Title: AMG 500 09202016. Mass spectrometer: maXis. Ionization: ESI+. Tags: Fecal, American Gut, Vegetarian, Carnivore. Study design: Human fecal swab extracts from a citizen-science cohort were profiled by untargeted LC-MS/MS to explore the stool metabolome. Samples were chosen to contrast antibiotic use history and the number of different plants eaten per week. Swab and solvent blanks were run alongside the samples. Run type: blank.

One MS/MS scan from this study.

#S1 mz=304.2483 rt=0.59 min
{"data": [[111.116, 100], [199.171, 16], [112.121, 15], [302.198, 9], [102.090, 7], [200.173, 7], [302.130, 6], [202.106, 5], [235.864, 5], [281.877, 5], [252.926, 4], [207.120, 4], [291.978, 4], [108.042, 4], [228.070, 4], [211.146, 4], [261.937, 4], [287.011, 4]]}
Ion formula probably C16H34NO4+. Estimated probability 0.87.
Peak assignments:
- 111.116 C8H15+
Ranked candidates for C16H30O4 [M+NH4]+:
- 2,2,4-Trimethyl-1,3-pentadienol diisobutyrate, CC(C)C(=O)OCC(C)(C)C(OC(=O)C(C)C)C(C)C 0.30
- 2,4,4-trimethylpentane-1,3-diyl bis(2-methylpropanoate), CC(C)C(=O)OCC(C)C(OC(=O)C(C)C)C(C)(C)C 0.04
- something else 0.66
